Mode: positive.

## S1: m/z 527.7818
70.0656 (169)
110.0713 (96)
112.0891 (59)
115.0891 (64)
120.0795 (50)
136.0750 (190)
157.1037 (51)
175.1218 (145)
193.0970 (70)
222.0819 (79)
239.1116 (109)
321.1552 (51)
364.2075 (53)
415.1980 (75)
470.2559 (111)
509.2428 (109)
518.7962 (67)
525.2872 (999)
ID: Low-mass fragments fit 110.0713 C5H8N3+, 70.0656 C4H8N+. Possible markers: 70.0656 (proline immonium). No formula scored well. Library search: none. Elutes at 225 s.

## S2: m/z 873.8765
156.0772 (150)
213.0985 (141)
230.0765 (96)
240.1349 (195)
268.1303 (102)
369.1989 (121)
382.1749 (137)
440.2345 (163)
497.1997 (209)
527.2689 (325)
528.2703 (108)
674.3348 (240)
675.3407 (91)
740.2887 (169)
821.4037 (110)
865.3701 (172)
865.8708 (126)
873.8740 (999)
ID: Low-mass fragments fit 156.0772 C6H10N3O2+. No formula scored well. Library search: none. Elutes at 228 s.

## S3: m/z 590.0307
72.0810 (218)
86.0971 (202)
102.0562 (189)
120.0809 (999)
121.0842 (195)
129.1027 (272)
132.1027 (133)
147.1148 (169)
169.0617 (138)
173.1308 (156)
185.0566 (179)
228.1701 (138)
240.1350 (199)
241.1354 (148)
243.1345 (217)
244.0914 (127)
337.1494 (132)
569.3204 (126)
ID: Low-mass fragments fit 169.0617 C7H9N2O3+, 132.1027 C6H14NO2+, 120.0809 C8H10N+, 102.0562 C4H8NO2+, 86.0971 C5H12N+, 72.0810 C4H10N+. Possible markers: 120.0809 (phenylalanine immonium), 86.0971 (leucine or isoleucine immonium). No formula scored well. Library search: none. Elutes at 228 s.

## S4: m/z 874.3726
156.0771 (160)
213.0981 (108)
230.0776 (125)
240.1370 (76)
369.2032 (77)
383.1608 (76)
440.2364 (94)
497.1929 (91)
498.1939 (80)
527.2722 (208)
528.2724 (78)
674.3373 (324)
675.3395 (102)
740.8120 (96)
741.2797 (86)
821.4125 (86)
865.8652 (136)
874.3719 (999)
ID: Low-mass fragments fit 156.0771 C6H10N3O2+. No formula scored well. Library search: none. Elutes at 230 s.

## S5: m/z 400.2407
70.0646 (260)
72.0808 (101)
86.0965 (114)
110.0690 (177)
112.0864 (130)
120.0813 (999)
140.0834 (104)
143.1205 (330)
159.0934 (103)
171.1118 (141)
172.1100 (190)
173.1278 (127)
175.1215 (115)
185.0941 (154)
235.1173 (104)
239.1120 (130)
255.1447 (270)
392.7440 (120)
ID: Low-mass fragments fit 120.0813 C8H10N+, 86.0965 C5H12N+, 72.0808 C4H10N+, 70.0646 C4H8N+. Possible markers: 120.0813 (phenylalanine immonium), 70.0646 (proline immonium). No formula scored well. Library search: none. Elutes at 230 s.

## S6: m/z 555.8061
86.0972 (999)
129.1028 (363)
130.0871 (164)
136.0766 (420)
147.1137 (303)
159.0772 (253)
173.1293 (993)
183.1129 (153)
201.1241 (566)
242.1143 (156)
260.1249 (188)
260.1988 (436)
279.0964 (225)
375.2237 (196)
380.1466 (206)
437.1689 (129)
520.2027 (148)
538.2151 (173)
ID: Low-mass fragments fit 159.0772 C6H11N2O3+, 147.1137 C6H15N2O2+, 136.0766 C8H10NO+, 130.0871 C6H12NO2+, 86.0972 C5H12N+. Possible markers: 136.0766 (tyrosine immonium), 86.0972 (leucine or isoleucine immonium). No formula scored well. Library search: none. Elutes at 231 s.

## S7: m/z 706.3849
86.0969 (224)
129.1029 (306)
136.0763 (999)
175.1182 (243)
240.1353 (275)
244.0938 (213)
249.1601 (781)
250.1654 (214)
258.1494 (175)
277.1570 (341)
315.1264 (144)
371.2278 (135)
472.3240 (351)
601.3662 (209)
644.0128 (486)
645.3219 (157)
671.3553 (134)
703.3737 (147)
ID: Low-mass fragments fit 86.0969 C5H12N+. Possible markers: 86.0969 (leucine or isoleucine immonium). No formula scored well. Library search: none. Elutes at 234 s.

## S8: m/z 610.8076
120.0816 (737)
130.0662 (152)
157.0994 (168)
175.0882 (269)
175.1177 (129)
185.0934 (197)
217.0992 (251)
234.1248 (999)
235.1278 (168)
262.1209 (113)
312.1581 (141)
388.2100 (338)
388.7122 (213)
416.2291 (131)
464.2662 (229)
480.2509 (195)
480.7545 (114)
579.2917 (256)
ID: Low-mass fragments fit 130.0662 C9H8N+, 120.0816 C8H10N+. Possible markers: 130.0662 (indole methylene), 120.0816 (phenylalanine immonium). No formula scored well. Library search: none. Elutes at 244 s.

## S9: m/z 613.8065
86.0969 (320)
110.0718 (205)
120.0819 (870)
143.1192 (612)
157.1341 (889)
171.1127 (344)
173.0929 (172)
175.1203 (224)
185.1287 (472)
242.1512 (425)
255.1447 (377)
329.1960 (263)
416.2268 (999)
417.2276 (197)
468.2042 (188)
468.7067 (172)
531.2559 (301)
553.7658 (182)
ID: Low-mass fragments fit 173.0929 C7H13N2O3+, 143.1192 C7H15N2O+, 120.0819 C8H10N+, 86.0969 C5H12N+. Possible markers: 120.0819 (phenylalanine immonium), 86.0969 (leucine or isoleucine immonium). No formula scored well. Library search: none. Elutes at 247 s.

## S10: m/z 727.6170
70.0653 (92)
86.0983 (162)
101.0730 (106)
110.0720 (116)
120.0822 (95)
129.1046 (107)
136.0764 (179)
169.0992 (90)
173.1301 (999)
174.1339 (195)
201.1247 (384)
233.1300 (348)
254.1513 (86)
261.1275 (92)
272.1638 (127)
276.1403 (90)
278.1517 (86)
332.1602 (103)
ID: Low-mass fragments fit 120.0822 C8H10N+, 70.0653 C4H8N+. No formula scored well. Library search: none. Elutes at 248 s.

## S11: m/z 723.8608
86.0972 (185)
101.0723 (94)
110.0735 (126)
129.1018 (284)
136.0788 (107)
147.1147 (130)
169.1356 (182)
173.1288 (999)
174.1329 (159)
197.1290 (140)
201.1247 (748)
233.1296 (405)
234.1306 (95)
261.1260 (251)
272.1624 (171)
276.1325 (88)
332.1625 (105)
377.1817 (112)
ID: Low-mass fragments fit 101.0723 C4H9N2O+, 86.0972 C5H12N+. Possible markers: 86.0972 (leucine or isoleucine immonium). No formula scored well. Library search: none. Elutes at 249 s.

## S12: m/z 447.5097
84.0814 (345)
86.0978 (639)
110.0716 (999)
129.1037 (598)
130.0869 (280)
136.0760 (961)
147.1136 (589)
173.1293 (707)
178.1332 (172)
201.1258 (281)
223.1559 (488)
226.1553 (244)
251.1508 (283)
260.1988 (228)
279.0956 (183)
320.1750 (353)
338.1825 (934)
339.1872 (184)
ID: Low-mass fragments fit 147.1136 C6H15N2O2+, 129.1037 C6H13N2O+, 110.0716 C5H8N3+, 86.0978 C5H12N+, 84.0814 C5H10N+. Possible markers: 110.0716 (histidine immonium), 86.0978 (leucine or isoleucine immonium), 84.0814 (lysine or pipecolate immonium). No formula scored well. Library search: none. Elutes at 256 s.

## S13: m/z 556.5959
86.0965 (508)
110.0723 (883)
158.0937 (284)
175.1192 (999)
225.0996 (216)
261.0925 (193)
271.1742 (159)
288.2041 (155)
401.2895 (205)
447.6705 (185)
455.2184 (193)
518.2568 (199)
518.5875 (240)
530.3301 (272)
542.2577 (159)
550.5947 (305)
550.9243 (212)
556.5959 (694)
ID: Low-mass fragments fit 86.0965 C5H12N+. Possible markers: 86.0965 (leucine or isoleucine immonium). No formula scored well. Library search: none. Elutes at 271 s.

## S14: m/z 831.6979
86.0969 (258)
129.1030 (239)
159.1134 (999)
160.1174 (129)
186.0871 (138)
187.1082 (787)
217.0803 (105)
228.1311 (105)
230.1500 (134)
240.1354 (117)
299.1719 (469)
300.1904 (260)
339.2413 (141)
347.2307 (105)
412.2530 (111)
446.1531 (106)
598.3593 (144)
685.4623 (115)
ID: Low-mass fragments fit 86.0969 C5H12N+. Possible markers: 86.0969 (leucine or isoleucine immonium). No formula scored well. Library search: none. Elutes at 274 s.

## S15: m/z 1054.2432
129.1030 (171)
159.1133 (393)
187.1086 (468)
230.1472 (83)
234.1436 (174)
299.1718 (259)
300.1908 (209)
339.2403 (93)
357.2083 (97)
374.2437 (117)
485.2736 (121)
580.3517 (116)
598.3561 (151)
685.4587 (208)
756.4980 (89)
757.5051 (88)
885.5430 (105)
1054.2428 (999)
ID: Low-mass fragments fit 129.1030 C6H13N2O+. No formula scored well. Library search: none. Elutes at 276 s.

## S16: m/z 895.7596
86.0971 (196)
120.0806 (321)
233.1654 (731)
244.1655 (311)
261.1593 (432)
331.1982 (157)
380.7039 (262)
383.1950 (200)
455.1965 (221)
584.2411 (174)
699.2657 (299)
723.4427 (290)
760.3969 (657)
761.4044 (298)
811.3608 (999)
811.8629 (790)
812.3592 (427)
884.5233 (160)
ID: Low-mass fragments fit 120.0806 C8H10N+, 86.0971 C5H12N+. Possible markers: 120.0806 (phenylalanine immonium), 86.0971 (leucine or isoleucine immonium). No formula scored well. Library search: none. Elutes at 276 s.

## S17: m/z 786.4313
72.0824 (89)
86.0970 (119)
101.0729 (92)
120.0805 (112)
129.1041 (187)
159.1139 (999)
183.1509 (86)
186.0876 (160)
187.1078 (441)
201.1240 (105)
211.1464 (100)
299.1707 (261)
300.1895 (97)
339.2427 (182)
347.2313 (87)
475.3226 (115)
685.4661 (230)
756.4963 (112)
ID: Low-mass fragments fit 120.0805 C8H10N+, 86.0970 C5H12N+. No formula scored well. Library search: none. Elutes at 281 s.

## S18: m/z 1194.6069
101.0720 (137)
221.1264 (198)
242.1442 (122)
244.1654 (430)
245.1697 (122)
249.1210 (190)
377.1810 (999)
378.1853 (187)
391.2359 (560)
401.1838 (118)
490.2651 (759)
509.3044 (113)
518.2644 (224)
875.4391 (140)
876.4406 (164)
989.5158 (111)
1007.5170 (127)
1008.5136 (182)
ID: Low-mass fragments fit 101.0720 C4H9N2O+. No formula scored well. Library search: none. Elutes at 319 s.

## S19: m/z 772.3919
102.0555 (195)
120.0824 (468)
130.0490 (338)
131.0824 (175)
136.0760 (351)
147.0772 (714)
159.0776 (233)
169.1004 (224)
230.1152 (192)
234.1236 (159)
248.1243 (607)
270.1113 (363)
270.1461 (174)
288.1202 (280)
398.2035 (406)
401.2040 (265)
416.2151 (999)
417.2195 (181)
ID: Low-mass fragments fit 147.0772 C5H11N2O3+, 131.0824 C5H11N2O2+, 102.0555 C4H8NO2+. No formula scored well. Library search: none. Elutes at 331 s.

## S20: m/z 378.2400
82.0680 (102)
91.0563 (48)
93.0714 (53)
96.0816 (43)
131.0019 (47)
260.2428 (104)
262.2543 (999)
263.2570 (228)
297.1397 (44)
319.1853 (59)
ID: Ion formula C18H37NO5P+; adduct and structure open. A better scan would help confirm this. Much of the strong signal is not assigned to this ion. Elutes at 360 s.

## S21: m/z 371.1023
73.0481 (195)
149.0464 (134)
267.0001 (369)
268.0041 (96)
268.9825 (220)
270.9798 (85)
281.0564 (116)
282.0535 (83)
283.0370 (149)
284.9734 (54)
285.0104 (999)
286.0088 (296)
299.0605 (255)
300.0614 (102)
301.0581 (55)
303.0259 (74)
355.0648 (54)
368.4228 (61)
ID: Reads as siloxane background ion. Elutes at 534 s.

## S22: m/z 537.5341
80.9481 (57)
107.9657 (26)
123.0424 (64)
132.9863 (64)
193.0859 (29)
209.0780 (36)
277.1406 (29)
279.1652 (32)
281.2972 (181) (C18H37N2+)
282.2804 (999) (C18H36NO+)
283.2830 (240)
299.3088 (210) (C18H39N2O+)
300.3094 (31)
309.1281 (30)
535.3140 (34)
ID: Best ion formula, uncertain: C34H69N2O2+. A better scan would help confirm this. Elutes at 713 s.
Structure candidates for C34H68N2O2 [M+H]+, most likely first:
0.38 N-[2-(hexadecanoylamino)ethyl]hexadecanamide, CCCCCCCCCCCCCCCC(=O)NCCNC(=O)CCCCCCCCCCCCCCC
0.62 none of these

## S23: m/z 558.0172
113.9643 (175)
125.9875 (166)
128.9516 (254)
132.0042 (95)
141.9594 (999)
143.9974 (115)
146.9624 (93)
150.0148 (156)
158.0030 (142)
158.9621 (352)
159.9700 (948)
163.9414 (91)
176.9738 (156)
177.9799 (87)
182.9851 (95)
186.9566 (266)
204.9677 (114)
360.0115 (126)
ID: Reads as inorganic or metal-containing ion. Elutes at 839 s.

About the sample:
Organism: Homo sapiens
Mass spectrometer: maXis
Run details: clinical group: depression; extract: ethanol-water (9:1); method: C18 reverse phase, positive ESI, Bruker maXis Impact HD; material: blood plasma
Dataset: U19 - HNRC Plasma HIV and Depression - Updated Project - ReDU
